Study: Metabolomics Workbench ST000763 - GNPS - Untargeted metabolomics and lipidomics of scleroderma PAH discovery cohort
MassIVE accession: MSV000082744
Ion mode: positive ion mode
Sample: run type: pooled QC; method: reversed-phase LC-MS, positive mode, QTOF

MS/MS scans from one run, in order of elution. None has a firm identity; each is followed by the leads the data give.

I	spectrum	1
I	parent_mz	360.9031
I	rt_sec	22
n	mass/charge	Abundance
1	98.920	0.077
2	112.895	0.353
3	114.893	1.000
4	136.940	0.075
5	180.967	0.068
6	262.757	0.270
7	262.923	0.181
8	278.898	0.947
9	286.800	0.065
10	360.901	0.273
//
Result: Reads as inorganic or metal-containing ion. (p = 0.80)

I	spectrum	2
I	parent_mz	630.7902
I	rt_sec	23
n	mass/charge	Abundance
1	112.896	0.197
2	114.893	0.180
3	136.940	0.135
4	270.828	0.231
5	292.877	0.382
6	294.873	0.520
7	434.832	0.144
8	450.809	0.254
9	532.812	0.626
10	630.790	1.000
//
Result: Reads as inorganic or metal-containing ion. (p = 0.80)

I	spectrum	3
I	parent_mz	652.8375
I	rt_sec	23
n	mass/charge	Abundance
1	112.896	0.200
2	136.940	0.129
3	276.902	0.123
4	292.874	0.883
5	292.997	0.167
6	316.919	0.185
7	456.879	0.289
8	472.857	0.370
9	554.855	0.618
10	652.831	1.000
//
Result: Reads as inorganic or metal-containing ion. (p = 0.80)

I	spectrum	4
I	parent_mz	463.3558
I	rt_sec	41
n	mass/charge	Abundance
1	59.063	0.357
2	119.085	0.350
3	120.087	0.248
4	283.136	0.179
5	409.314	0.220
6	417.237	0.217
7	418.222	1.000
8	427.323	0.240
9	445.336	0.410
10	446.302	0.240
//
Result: Fragments with one fitting formula: 119.085 C9H11+. Formula: undetermined. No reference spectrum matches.

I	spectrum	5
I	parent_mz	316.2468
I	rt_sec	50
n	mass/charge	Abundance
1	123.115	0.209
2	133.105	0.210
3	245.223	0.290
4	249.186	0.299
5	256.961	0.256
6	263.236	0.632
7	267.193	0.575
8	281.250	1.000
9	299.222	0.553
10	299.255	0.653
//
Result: Losses from the precursor: NH3 to 299.222. Formula: undetermined. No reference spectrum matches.

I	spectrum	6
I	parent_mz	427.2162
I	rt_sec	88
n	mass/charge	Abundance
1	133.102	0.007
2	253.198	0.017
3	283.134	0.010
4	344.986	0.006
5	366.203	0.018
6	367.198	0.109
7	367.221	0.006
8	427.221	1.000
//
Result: Fragments with one fitting formula: 133.102 C10H13+. Formula candidates: C23H31N4O2S+ 0.14. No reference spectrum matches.

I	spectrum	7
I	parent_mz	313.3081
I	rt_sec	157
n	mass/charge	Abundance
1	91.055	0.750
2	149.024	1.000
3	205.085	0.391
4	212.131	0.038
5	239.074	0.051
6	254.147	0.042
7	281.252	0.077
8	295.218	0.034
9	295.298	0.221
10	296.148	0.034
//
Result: Tentative composition C20H41O2+.

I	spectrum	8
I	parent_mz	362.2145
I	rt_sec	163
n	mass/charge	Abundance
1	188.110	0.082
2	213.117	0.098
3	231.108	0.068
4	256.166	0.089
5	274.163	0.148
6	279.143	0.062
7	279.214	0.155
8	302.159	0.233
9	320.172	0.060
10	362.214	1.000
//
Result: Formula candidates: C21H32NO2S+ 0.13. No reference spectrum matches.

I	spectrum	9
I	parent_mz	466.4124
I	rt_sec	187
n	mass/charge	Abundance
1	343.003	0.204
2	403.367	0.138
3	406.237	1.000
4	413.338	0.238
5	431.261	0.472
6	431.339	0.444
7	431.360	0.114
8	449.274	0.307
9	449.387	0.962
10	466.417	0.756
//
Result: Losses from the precursor: NH3 to 449.387. Formula: undetermined. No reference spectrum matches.

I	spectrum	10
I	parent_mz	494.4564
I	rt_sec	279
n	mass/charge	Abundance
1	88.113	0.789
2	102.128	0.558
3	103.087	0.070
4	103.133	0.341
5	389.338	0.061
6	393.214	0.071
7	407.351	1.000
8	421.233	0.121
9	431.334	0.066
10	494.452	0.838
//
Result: Formula candidates: C31H60NO3+ 0.71. Under C31H60NO3+: fragments: 407.351 C26H47O3+, 102.128 C6H16N+, 88.113 C5H14N+. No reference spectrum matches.

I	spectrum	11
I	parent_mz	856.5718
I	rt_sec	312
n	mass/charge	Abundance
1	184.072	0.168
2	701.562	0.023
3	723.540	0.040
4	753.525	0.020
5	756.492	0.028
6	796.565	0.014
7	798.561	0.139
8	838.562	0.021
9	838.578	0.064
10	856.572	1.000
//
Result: Tentative composition C46H83NO11P+. This scan alone may not settle the call. (p = 0.71).
Structure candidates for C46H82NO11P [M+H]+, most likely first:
- 7% CCCCCCCCC=CCCCCCCCC(=O)OCC(COP(=O)([O-])OCC[N+](C)(C)C)OC(=O)CCCC=CCC1C2CC(OO2)C1C=CC(O)CCCCC
- 3% CCC=CCC(O)C=CC1C2CC(OO2)C1CC=CCCCC(=O)OC(COC(=O)CCCCCCCCCCCCCCCCC)COP(=O)([O-])OCC[N+](C)(C)C
- 90% none of these
Fragment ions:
- m/z 184.072 C9H12O4+•
- m/z 701.562 C44H78O4P+
- m/z 753.525 C39H78O11P+
- m/z 756.492 C41H73O10P+•
- m/z 798.561 C44H81NO9P+ (loss of C2H2O2)
- m/z 838.562 C46H81NO10P+ (loss of H2O)
- m/z 856.572 precursor

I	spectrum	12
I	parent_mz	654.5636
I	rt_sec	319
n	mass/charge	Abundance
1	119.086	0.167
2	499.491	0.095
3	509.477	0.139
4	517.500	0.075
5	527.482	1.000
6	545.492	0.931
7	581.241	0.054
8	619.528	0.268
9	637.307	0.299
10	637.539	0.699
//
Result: Losses from the precursor: NH3 to 637.539, H2O + NH3 to 619.528. Fragments with one fitting formula: 119.086 C9H11+. Formula: undetermined. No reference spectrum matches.

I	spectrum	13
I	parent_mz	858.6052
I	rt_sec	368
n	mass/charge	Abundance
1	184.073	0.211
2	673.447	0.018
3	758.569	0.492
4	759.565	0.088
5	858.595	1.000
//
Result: Likely formula C50H84NO8P ([M+H]+, ion C50H85NO8P+). (p = 0.87).
Fragment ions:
- m/z 184.073 C5H15NO4P+
- m/z 858.595 precursor

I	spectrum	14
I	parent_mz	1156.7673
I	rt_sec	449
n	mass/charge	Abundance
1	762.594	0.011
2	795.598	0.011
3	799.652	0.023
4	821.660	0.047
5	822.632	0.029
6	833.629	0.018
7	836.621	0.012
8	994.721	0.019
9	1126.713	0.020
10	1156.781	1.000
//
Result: Tentative composition C60H111NNaO18+. (p = 0.56).
Structure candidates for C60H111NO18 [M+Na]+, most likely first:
- 10% CCCCCCCCC=CCCCCCCCCCCCCCC(=O)NC(COC1OC(CO)C(OC2OC(CO)C(OC3OC(CO)C(O)C(O)C3O)C(O)C2O)C(O)C1O)C(O)C=CCCCCCCCCCCCCC
- 90% none of these
Fragment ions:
- m/z 822.632 C44H88NO12+
- m/z 833.629 C44H90NaO12+
- m/z 1156.781 precursor

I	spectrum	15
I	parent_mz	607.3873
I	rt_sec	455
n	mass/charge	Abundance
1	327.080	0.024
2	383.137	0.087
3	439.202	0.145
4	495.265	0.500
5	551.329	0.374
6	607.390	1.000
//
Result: Likely formula C38H55O4P ([M+H]+, ion C38H56O4P+). Class: Organic phosphoric acids and derivatives. (p = 0.87).
Structure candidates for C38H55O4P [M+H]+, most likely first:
- 16% CC(C)(C)c1ccc(OP(=O)(Oc2ccc(C(C)(C)C)cc2C(C)(C)C)Oc2ccc(C(C)(C)C)cc2C(C)(C)C)cc1 (in silico)
- 4% (2-tert-butylphenyl) bis(2,4-ditert-butylphenyl) phosphate, CC(C)(C)c1ccc(OP(=O)(Oc2ccccc2C(C)(C)C)Oc2ccc(C(C)(C)C)cc2C(C)(C)C)c(C(C)(C)C)c1
- 80% none of these
Fragment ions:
- m/z 439.202 C26H32O4P+
- m/z 495.265 C30H40O4P+
- m/z 551.329 C34H48O4P+ (loss of C4H8)
- m/z 607.390 precursor
